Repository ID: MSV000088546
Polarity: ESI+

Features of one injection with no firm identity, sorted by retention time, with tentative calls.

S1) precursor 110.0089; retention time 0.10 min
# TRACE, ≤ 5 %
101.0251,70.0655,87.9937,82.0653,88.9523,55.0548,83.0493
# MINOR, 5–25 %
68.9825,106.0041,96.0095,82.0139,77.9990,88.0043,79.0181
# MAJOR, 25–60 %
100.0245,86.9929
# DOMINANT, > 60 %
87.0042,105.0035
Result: Probably not a sample metabolite as such: magnesium adduct ion, MgC3H4NO2+.

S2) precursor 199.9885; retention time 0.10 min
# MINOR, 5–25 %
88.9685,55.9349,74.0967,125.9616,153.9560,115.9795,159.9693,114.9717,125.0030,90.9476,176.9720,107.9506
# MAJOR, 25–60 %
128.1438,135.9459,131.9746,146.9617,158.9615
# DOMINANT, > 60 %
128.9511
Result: Reads as inorganic or metal-containing ion.

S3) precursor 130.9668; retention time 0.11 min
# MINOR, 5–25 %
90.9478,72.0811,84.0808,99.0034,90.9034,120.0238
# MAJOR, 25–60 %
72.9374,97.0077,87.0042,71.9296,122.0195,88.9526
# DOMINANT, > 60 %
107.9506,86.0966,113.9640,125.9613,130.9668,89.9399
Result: Probably not a sample metabolite as such: iron adduct ion, FeC2H5NO2+.

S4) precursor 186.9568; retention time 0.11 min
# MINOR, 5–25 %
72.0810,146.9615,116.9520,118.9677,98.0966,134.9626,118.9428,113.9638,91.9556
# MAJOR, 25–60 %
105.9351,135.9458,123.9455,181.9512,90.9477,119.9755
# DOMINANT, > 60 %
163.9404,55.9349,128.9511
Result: Reads as inorganic or metal-containing ion.

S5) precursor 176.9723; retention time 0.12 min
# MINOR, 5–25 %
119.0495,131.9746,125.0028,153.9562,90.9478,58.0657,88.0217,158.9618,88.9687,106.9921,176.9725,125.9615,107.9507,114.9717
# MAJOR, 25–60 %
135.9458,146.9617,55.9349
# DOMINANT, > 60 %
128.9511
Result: Reads as inorganic or metal-containing ion.

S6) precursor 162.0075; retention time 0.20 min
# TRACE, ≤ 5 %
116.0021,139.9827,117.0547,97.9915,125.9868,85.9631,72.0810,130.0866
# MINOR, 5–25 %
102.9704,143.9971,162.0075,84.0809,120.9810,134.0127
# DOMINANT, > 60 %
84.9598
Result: Reads as inorganic or metal-containing ion.

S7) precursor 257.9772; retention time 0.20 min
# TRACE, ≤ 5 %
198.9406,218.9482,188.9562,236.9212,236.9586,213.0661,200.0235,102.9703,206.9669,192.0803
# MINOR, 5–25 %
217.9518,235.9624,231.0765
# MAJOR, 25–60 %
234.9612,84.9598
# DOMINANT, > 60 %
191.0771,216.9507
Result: Reads as inorganic or metal-containing ion.

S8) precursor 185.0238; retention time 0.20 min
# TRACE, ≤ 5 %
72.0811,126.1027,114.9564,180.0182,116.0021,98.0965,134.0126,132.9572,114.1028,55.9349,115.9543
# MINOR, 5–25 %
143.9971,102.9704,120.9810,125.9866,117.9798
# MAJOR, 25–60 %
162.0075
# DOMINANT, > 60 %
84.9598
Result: Probably not a sample metabolite as such: calcium adduct ion, CaC5H9N2O3+.

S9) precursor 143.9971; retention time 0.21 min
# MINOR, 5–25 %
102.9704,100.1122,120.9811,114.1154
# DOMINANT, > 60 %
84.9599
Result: Probably not a sample metabolite as such: calcium adduct ion, CaC4H5N2Na+.

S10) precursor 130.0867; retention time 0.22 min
# TRACE, ≤ 5 %
88.9527,56.9653
# MINOR, 5–25 %
85.0510,88.0870,90.0550 [C3H8NO2+ loss of C3H4],84.0809 [C5H10N+ loss of CH2O2],113.0823,130.0867 [C6H12NO2+ precursor],83.0606
# MAJOR, 25–60 %
84.0445 [C4H6NO+ loss of C2H6O],71.0607
# DOMINANT, > 60 %
60.0561
Result: Ion C6H12NO2+, likely [M+H]+ of C6H11NO2; structure open. This scan alone may not settle the call.
Possible structures for C6H11NO2 [M+H]+ (probability): Pipecolic acid, O=C(O)C1CCCCN1: 0.12; cycloleucine, NC1(C(=O)O)CCCC1: 0.06; none of these: 0.82

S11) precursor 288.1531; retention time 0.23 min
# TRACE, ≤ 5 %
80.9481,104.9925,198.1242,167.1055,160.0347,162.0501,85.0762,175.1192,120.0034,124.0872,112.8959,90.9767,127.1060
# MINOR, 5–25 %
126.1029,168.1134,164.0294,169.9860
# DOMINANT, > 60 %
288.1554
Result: Fragments with one fitting formula: 126.1029 C6H12N3+, 124.0872 C6H10N3+, 85.0762 C4H9N2+.

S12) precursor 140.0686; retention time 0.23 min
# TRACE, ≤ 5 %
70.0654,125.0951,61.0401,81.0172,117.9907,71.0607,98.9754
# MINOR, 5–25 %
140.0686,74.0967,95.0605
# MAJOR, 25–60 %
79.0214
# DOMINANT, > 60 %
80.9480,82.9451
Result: Reads as inorganic or metal-containing ion. This scan alone may not settle the call.

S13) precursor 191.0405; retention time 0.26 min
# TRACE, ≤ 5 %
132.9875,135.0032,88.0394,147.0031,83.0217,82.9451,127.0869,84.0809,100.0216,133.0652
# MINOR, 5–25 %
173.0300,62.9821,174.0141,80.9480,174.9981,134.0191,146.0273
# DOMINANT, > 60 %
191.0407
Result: Neutral losses: NH3 to 174.0141, H2O to 173.0300.

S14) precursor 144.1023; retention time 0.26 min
# TRACE, ≤ 5 %
84.0809 [C5H10N+ loss of C2H4O2],102.9704,114.1154,86.0965 [C5H12N+ loss of C2H2O2],82.0653 [C5H8N+ loss of C2H6O2],58.0656 [C3H8N+ loss of C4H6O2],97.0285,69.0338 [C4H5O+ loss of C3H9NO],120.9811,116.9973,87.0442 [C4H7O2+ loss of C3H7N]
# MINOR, 5–25 %
84.9598,104.0707 [C4H10NO2+ loss of C3H4],100.0758 [C5H10NO+ loss of C2H4O],98.0965 [C6H12N+ loss of CH2O2],85.0285 [C4H5O2+ loss of C3H9N],100.1121 [C6H14N+ loss of CO2]
# DOMINANT, > 60 %
144.1022 [C7H14NO2+ precursor]
Result: Composition C7H14NO2+; not identified further. Class: Carboxylic acids and derivatives.

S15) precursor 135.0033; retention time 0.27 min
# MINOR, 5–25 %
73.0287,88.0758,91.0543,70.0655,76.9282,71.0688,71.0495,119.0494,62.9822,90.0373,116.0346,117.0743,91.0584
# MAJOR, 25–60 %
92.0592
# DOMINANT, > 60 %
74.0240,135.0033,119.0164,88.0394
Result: No annotation.

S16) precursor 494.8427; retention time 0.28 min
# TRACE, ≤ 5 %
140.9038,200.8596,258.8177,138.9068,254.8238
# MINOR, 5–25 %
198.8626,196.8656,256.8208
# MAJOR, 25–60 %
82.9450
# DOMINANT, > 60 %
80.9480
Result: Reads as inorganic or metal-containing ion.

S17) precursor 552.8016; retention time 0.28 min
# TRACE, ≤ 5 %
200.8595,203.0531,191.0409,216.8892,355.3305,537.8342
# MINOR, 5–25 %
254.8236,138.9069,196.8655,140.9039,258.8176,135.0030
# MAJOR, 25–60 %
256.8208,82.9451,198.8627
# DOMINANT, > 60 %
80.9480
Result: Reads as inorganic or metal-containing ion.

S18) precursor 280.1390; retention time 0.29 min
# MINOR, 5–25 %
150.0777,164.0294,263.1321,174.9691,130.0866 [C6H12NO2+],234.1337 [C10H20NO5+ loss of CH2O2],82.9451,234.9816,198.1130 [C10H16NO3+ loss of CH6O4],164.9207,80.9480,164.9301
# MAJOR, 25–60 %
216.1232 [C10H18NO4+ loss of CH2O2 + H2O],244.1181 [C11H18NO5+ loss of 2 H2O],162.0503,72.0811 [C4H10N+],118.0864 [C5H12NO2+]
# DOMINANT, > 60 %
262.1287 [C11H20NO6+ loss of H2O]
Result: Ion C11H22NO7+, likely [M+H]+ of C11H21NO7; structure open. Class: Carboxylic acids and derivatives.
Possible structures for C11H21NO7 [M+H]+ (probability): CC(C)C(NCC(=O)C(O)C(O)C(O)CO)C(=O)O: 0.21; N-(1-Deoxy-1-fructosyl)valine, CC(C)C(NCC1(O)OC(CO)C(O)C1O)C(=O)O: 0.20; N-(1-deoxy-fructopyranos-1-yl)-valine betaine, CC(C)C(NCC1(O)OCC(O)C(O)C1O)C(=O)O: 0.16; none of these: 0.43

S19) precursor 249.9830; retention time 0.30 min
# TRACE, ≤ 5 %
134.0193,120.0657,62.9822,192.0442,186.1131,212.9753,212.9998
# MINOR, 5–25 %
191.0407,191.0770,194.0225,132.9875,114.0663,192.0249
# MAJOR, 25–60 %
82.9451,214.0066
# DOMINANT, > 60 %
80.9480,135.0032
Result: Neutral losses: HCl to 214.0066.

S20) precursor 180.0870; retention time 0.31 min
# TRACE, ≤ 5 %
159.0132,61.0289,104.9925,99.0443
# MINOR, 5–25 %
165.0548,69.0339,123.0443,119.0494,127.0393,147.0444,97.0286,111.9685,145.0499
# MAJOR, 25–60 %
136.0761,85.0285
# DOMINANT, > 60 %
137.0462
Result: Tentative composition C6H14NO5+. This scan alone may not settle the call. Some main peaks are unassigned, so the spectrum may be mixed.

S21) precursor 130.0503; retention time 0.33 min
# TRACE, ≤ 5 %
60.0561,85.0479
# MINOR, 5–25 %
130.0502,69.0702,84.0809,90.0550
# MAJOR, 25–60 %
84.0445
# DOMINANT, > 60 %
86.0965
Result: Composition C5H8NO3+; not identified further. Possibly formed in the source. Some main peaks are unassigned, so the spectrum may be mixed.

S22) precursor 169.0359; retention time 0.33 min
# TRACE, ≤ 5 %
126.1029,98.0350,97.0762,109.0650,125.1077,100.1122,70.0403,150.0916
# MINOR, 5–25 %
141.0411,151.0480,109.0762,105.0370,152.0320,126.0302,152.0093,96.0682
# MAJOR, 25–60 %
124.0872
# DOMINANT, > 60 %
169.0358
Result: Composition C5H5N4O3+; not identified further.

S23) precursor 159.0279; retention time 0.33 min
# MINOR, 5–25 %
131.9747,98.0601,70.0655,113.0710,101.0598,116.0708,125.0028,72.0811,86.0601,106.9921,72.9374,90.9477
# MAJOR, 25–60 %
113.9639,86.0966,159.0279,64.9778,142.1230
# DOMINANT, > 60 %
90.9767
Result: Composition C5H4N4NaO+; not identified further. Another ion of the same compound would help confirm this. Some main peaks are unassigned, so the spectrum may be mixed.

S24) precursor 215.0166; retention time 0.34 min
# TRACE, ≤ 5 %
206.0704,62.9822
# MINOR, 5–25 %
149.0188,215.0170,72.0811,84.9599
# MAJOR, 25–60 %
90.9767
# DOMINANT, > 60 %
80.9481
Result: Reads as inorganic or metal-containing ion.

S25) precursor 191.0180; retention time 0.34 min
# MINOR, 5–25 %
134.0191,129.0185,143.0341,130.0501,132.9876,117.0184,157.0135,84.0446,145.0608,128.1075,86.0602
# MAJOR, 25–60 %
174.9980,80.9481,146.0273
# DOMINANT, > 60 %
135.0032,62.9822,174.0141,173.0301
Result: Composition C5H4N4NaO3+; not identified further. Another ion of the same compound would help confirm this.
